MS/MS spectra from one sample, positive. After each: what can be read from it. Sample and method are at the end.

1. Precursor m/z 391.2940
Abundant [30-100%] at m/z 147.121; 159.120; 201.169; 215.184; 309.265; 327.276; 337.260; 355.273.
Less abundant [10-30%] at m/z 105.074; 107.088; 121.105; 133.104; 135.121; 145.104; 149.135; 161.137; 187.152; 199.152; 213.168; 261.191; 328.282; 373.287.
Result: Ion formula probably C23H39N2O3+. Another ion of the same compound would help confirm this. Some main peaks are unassigned, so the spectrum may be mixed. tR 7.4 min.

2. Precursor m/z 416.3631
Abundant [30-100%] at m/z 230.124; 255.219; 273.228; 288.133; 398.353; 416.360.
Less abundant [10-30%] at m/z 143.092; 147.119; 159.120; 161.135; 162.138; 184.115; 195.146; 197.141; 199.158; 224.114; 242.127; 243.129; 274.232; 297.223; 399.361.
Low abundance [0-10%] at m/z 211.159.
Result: Losses from the precursor: H2O to 398.353. Low-mass fragments fit 143.092 C5H11N4O+. tR 6.8 min.

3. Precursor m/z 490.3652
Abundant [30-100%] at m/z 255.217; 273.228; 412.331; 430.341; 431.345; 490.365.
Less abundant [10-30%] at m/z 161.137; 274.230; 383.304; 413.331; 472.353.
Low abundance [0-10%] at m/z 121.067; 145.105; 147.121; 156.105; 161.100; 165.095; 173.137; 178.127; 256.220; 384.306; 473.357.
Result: Losses from the precursor: H2O to 472.353, C2H4O2 to 430.341. tR 6.7 min.

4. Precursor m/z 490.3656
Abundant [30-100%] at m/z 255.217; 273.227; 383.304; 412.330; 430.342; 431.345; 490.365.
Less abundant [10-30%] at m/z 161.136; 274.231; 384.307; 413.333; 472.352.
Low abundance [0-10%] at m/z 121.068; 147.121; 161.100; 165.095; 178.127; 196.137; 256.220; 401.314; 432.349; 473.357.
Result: Losses from the precursor: H2O to 472.352, C2H4O2 to 430.342. tR 6.7 min.

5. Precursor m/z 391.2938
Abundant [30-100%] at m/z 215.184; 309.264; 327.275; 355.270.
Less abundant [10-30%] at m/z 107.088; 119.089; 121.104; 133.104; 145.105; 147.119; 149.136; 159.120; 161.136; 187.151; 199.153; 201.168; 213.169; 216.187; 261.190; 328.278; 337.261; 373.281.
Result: Ion formula probably C23H39N2O3+. Another ion of the same compound would help confirm this. Some main peaks are unassigned, so the spectrum may be mixed. tR 7.4 min.

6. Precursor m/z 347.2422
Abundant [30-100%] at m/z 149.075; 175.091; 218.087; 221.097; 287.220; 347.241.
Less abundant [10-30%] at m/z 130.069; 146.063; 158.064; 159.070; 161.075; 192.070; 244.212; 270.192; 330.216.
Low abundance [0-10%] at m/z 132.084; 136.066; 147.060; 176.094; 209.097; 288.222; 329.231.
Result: Losses from the precursor: NH3 to 330.216, H2O to 329.231, C2H4O2 to 287.220. tR 7.1 min.

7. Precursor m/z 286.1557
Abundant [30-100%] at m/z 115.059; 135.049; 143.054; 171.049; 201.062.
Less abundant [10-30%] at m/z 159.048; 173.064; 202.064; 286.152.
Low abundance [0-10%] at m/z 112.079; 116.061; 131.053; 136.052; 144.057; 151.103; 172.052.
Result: Likely formula C16H19N3O2 ([M+H]+, ion C16H20N3O2+). Some main peaks are unassigned, so the spectrum may be mixed. tR 7.6 min.

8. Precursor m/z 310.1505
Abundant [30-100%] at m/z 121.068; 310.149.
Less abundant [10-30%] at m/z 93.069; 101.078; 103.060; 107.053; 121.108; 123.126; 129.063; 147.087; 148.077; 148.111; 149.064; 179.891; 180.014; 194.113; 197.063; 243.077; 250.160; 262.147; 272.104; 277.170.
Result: Losses from the precursor: CH4S to 262.147. Low-mass fragments fit 93.069 C7H9+. tR 7.5 min.

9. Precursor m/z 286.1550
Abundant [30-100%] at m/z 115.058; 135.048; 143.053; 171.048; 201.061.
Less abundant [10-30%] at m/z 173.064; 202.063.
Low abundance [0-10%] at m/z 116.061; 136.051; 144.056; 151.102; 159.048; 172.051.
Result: Likely formula C16H19N3O2 ([M+H]+, ion C16H20N3O2+). Some main peaks are unassigned, so the spectrum may be mixed. tR 7.8 min.

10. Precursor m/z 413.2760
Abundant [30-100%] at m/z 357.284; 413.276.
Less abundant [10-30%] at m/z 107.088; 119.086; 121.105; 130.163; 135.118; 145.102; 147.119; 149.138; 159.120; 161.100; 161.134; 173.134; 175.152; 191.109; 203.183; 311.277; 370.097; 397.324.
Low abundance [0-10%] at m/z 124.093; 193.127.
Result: Low-mass fragments fit 149.138 C5H17N4O+, 119.086 C9H11+. tR 7.6 min.

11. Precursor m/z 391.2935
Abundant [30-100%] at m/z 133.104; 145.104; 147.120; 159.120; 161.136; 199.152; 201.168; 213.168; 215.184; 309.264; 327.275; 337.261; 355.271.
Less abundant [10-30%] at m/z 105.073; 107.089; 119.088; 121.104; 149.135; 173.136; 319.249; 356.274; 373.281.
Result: Losses from the precursor: H2O to 373.281, 2 H2O to 355.271, 3 H2O to 337.261, CH2O2 + H2O to 327.275. tR 7.6 min.

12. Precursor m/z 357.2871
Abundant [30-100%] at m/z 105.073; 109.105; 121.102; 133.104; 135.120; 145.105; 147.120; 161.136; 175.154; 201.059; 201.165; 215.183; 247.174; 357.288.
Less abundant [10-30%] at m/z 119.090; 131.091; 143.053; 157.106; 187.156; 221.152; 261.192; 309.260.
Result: Low-mass fragments fit 121.102 C9H13+. tR 8.0 min.

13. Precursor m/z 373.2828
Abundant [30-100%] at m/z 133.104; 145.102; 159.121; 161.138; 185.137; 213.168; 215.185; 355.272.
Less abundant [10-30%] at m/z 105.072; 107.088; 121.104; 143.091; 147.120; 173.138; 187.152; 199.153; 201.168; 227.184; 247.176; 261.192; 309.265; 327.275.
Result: Ion formula probably C23H37N2O2+. A better scan would help confirm this. Some main peaks are unassigned, so the spectrum may be mixed. tR 7.4 min.

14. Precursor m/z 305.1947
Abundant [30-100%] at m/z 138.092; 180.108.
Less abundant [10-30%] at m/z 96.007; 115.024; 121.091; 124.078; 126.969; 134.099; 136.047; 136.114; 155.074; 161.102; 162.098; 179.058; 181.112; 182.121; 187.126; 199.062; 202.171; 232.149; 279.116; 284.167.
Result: No annotation. tR 7.5 min.

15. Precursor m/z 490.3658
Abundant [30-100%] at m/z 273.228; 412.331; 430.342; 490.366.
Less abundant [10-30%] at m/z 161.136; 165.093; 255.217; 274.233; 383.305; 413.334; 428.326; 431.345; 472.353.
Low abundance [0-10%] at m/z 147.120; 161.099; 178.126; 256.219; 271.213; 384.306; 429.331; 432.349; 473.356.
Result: Losses from the precursor: H2O to 472.353, C2H4O2 to 430.342. tR 6.7 min.

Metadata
Listed for the study as a whole: Homo sapiens, Rattus norvegicus
Mass spectrometer: maXis
Preparation in this study: Stool extracts, C18 reversed-phase UHPLC, Bruker maXis Impact QTOF, positive polarity LC-MS/MS.
Run details: method: C18 RP-UHPLC, positive mode, Bruker maXis Impact; material: stool
Dataset: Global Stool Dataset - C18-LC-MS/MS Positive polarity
